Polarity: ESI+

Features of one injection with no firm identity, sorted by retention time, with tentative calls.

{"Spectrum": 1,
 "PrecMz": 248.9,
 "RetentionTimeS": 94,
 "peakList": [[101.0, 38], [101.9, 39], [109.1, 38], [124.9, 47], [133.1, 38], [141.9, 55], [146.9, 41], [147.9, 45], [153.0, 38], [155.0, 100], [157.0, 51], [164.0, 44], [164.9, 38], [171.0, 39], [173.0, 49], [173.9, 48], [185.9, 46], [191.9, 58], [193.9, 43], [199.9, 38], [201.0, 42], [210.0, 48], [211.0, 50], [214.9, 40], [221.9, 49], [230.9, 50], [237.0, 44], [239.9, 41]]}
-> Reads as inorganic or metal-containing ion. Confidence 0.65.

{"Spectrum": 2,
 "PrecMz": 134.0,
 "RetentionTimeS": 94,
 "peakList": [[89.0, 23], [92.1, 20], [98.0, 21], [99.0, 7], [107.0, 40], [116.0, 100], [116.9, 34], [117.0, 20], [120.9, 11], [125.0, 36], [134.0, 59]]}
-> Reads as inorganic or metal-containing ion. Confidence 0.80.

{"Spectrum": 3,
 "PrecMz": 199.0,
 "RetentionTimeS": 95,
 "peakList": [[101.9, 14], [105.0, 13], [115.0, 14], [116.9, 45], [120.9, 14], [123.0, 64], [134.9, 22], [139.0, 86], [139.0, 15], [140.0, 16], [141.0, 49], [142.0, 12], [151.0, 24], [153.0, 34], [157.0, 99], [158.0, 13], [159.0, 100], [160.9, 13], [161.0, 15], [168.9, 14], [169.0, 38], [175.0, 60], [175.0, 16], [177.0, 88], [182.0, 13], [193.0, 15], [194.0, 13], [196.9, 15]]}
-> Reads as inorganic or metal-containing ion. Confidence 0.80.

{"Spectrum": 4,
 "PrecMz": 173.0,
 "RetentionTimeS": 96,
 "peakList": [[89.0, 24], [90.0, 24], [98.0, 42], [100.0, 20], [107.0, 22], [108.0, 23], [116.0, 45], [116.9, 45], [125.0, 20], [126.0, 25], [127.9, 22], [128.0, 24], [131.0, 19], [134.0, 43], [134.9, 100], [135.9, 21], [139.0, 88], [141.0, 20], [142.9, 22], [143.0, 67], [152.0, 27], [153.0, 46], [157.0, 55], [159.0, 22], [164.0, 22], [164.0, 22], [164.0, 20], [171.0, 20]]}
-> Reads as inorganic or metal-containing ion. Confidence 0.65.

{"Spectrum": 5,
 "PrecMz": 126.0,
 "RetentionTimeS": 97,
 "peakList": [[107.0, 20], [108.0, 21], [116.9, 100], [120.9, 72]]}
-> Reads as inorganic or metal-containing ion. Confidence 0.80.

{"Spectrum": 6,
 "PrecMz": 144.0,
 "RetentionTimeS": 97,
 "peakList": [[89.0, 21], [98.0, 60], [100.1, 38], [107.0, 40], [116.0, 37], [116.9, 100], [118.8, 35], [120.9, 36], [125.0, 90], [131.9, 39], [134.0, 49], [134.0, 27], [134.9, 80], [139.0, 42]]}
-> Reads as inorganic or metal-containing ion. Confidence 0.80.

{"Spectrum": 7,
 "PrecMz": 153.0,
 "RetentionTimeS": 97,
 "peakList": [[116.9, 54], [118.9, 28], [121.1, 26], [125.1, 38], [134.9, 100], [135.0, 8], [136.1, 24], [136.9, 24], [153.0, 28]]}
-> Best ion formula, uncertain: C3H6BrO2+. Confidence 0.75.
Ranked candidates for C3H5BrO2 [M+H]+: 2-bromo-3-methyloxiran-2-ol, CC1OC1(O)Br, p=0.20; 2-bromopropanoic acid, CC(Br)C(=O)O, p=0.06; 2-bromo-3-hydroxypropanal, O=CC(Br)CO, p=0.04; something else, p=0.70

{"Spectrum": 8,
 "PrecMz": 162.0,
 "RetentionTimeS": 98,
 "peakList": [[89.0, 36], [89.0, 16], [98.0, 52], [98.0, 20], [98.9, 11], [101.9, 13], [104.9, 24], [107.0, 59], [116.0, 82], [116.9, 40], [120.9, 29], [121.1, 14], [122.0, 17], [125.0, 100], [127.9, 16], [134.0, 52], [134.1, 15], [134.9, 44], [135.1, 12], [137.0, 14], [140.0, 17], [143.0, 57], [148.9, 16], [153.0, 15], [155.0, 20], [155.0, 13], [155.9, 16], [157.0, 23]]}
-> Reads as inorganic or metal-containing ion. Confidence 0.80.

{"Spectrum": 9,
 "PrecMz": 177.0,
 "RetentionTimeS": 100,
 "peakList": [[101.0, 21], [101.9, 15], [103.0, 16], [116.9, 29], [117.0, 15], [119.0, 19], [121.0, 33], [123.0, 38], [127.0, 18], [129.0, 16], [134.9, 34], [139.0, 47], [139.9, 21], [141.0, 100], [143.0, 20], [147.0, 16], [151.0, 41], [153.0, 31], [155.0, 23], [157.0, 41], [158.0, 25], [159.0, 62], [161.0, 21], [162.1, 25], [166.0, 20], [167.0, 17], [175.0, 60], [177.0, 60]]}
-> Reads as inorganic or metal-containing ion. Confidence 0.65.

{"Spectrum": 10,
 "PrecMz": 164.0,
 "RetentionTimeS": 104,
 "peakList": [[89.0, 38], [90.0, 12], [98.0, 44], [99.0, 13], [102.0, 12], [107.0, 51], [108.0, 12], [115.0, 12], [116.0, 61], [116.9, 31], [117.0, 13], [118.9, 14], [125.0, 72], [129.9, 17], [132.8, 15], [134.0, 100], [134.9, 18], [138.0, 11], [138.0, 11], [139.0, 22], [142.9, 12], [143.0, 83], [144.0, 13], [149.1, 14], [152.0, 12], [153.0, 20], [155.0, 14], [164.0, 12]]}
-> Reads as inorganic or metal-containing ion. Confidence 0.80.

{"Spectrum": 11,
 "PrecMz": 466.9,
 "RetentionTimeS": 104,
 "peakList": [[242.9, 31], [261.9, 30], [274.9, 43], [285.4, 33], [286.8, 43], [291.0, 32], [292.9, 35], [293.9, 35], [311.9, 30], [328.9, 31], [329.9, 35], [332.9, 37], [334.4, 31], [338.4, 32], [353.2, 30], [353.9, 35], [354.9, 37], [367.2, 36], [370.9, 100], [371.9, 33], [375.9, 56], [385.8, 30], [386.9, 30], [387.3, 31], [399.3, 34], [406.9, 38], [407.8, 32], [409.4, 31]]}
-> Reads as inorganic or metal-containing ion. Confidence 0.65.

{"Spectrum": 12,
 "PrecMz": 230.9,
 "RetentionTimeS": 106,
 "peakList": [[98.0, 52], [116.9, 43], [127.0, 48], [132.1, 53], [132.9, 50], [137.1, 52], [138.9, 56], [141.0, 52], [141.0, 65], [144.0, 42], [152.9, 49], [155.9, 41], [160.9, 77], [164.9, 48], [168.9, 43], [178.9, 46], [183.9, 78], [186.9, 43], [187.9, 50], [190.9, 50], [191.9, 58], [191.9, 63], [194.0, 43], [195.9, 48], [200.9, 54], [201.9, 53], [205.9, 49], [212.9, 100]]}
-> Reads as inorganic or metal-containing ion. Confidence 0.65.

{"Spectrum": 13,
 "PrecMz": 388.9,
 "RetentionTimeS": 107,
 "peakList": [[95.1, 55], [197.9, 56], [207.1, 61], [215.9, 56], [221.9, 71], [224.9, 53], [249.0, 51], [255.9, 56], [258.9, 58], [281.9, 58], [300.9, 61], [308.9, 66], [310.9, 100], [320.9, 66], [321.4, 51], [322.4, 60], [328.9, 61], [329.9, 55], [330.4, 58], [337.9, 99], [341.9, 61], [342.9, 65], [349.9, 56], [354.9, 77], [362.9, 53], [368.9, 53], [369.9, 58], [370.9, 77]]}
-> Reads as inorganic or metal-containing ion. Confidence 0.65.

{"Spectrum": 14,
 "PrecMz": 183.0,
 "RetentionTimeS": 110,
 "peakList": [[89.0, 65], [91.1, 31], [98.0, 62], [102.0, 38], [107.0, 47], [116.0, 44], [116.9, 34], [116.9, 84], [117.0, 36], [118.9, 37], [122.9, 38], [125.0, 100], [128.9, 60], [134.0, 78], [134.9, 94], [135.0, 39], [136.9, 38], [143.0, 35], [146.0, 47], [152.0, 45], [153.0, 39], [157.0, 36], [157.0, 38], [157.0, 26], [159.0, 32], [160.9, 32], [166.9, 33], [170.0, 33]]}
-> Reads as inorganic or metal-containing ion. Confidence 0.65.

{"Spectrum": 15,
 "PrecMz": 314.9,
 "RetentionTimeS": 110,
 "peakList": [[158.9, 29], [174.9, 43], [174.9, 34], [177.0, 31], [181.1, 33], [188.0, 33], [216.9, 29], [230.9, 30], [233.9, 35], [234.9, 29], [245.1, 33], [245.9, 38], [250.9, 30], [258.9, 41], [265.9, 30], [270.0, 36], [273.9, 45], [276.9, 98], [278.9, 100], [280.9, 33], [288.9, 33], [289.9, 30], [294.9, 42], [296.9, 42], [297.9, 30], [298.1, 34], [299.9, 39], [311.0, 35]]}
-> Reads as inorganic or metal-containing ion. Confidence 0.65.

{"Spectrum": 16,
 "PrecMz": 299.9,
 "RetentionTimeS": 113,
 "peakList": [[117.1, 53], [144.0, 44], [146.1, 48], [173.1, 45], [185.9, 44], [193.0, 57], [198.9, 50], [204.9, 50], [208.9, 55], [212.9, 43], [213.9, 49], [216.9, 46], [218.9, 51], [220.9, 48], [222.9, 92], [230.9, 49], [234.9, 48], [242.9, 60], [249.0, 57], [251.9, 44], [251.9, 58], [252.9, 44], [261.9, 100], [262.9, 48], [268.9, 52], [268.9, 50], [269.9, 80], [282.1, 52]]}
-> Reads as inorganic or metal-containing ion. Confidence 0.65.

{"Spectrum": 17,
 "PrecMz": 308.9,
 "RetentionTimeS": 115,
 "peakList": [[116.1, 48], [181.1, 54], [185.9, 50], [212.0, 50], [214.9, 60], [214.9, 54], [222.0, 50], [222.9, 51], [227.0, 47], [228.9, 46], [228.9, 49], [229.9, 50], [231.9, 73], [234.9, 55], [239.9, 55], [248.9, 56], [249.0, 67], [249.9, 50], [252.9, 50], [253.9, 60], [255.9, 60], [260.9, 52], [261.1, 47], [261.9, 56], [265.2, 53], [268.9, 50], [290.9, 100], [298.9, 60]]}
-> Reads as inorganic or metal-containing ion. Confidence 0.65.

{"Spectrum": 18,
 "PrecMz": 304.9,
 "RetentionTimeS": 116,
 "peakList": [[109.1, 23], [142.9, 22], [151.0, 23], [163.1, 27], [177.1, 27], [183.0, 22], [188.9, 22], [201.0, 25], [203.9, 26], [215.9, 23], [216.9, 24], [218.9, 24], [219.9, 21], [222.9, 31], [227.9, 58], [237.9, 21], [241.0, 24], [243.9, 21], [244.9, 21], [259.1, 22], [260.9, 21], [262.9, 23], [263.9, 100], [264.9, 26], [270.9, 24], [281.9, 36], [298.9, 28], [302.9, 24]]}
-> Reads as inorganic or metal-containing ion. Confidence 0.65.

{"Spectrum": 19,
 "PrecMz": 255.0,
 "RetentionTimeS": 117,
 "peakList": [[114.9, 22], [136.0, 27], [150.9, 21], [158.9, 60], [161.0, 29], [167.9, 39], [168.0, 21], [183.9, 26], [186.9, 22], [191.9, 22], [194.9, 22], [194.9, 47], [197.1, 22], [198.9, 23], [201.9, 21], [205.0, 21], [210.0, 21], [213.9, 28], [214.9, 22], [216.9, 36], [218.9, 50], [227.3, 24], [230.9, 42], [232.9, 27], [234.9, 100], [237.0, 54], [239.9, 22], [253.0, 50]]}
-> Reads as inorganic or metal-containing ion. Confidence 0.65.
